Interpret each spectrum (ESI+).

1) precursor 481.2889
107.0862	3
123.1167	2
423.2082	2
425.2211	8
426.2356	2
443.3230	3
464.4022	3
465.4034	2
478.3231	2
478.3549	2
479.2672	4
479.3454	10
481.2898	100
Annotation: Tentative composition C32H37N2O2+. A better scan would help confirm this. RT = 8.2 min

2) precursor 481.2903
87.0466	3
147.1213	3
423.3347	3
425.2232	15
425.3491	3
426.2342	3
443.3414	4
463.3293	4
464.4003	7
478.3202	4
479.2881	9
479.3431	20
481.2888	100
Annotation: Tentative composition C32H37N2O2+. A better scan would help confirm this. RT = 8.2 min

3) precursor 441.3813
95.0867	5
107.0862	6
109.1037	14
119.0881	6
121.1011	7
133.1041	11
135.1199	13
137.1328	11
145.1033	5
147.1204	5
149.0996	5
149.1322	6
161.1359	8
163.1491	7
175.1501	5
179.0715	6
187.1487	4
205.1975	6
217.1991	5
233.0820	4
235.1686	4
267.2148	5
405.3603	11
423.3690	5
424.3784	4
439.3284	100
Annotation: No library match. No confident formula. Precursor loses 2 H2O to 405.3603. Fragments with one fitting formula: 163.1491 C12H19+. RT = 8.4 min

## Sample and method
Sample origin: Homo sapiens
Instrument: impact
Sample: method: C18 reverse phase, positive ESI, Bruker Maxis Impact; extract: methanol-water (1:1); material: feces; clinical group: healthy
Data set: SEED Grants - - Fecal
